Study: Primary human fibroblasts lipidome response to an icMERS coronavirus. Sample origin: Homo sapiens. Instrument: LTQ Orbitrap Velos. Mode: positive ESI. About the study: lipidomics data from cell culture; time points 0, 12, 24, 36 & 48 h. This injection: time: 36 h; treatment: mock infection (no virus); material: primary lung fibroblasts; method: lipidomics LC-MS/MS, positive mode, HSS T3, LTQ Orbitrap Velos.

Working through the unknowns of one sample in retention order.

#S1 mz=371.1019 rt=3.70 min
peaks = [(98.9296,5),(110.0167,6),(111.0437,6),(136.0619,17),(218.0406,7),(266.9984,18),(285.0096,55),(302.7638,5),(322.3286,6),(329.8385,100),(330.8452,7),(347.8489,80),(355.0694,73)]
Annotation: Likely siloxane background ion. Estimated probability 0.95.

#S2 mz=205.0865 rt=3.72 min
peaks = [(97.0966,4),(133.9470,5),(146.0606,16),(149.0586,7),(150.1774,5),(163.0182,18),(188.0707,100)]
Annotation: Probably not a sample metabolite as such: calcium adduct ion, CaC7H16N3Na+. Estimated probability 0.63.

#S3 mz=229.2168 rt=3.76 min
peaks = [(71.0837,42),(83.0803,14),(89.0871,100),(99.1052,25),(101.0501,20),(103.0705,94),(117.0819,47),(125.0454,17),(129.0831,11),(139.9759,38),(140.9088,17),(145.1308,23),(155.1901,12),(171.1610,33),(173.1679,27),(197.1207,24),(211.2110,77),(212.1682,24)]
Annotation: No annotation.

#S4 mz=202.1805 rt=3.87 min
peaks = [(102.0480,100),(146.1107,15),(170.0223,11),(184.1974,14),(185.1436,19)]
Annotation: Ion formula probably C11H24NO2+. Some main peaks are unassigned, so the spectrum may be mixed.

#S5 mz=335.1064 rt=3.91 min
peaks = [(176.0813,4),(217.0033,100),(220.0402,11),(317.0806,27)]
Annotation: The ion is C16H19N2O4S+. A better scan would help confirm this. Some main peaks are unassigned, so the spectrum may be mixed.

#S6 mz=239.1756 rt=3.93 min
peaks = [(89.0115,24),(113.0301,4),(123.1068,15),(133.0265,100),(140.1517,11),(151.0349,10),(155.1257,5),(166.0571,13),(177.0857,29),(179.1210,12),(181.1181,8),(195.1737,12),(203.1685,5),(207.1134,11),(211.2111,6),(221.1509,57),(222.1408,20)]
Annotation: Ion formula probably C13H23N2O2+. A better scan would help confirm this. Some main peaks are unassigned, so the spectrum may be mixed.

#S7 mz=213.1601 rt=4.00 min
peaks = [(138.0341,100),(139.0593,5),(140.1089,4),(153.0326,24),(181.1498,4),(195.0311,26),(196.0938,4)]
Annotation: Ion formula probably C11H21N2O2+. A better scan would help confirm this. Some main peaks are unassigned, so the spectrum may be mixed.

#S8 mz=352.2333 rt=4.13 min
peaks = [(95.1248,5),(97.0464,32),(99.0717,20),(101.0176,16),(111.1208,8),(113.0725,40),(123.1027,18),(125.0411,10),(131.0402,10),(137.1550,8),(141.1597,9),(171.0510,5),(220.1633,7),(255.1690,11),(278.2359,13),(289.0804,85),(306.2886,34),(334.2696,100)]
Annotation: The ion is C16H34NO7+. A better scan would help confirm this. Some main peaks are unassigned, so the spectrum may be mixed.

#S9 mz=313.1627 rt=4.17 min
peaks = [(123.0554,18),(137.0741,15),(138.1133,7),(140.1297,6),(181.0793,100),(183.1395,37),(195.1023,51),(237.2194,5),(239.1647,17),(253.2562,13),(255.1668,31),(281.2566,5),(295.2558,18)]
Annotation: Ion formula probably C14H26NaO6+. A better scan would help confirm this. Some main peaks are unassigned, so the spectrum may be mixed.

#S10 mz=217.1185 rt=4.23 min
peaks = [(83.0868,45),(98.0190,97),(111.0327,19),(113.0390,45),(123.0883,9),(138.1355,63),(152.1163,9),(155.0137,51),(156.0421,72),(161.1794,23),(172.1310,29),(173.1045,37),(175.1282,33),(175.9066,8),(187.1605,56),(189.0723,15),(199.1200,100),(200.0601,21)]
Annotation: Ion formula probably C9H17N2O4+. A better scan would help confirm this. Some main peaks are unassigned, so the spectrum may be mixed.

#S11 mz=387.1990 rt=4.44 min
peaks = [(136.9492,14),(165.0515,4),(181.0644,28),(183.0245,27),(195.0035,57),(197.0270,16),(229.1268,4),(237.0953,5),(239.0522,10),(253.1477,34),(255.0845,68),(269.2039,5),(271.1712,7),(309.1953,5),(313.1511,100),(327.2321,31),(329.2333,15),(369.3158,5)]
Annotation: Ion formula probably C17H32NaO8+. A better scan would help confirm this. Some main peaks are unassigned, so the spectrum may be mixed.

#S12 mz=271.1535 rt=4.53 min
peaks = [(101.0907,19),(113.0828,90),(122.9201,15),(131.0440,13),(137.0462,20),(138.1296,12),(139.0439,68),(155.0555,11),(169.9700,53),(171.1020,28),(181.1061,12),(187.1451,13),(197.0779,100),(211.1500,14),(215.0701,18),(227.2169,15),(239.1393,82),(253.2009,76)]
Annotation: By mass alone: 171.1020 C9H15O3+.

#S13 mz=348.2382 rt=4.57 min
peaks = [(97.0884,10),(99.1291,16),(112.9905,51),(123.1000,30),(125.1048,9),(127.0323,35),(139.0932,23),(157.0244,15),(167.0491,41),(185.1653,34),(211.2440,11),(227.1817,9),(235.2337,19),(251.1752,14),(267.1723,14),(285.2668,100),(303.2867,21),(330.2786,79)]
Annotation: Ion formula probably C17H34NO6+. A better scan would help confirm this. Some main peaks are unassigned, so the spectrum may be mixed.

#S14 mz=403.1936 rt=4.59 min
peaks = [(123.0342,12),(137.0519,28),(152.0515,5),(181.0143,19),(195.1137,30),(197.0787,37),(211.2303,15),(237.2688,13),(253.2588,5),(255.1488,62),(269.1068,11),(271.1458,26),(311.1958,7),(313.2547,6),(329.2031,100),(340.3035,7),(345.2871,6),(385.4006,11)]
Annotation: Ion formula probably C17H32NaO9+. A better scan would help confirm this. Some main peaks are unassigned, so the spectrum may be mixed.

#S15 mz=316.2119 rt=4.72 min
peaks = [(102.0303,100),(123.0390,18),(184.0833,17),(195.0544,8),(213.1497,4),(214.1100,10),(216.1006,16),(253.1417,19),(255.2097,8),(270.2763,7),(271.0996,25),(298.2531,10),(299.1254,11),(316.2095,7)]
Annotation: The ion is C16H30NO5+. A better scan would help confirm this.
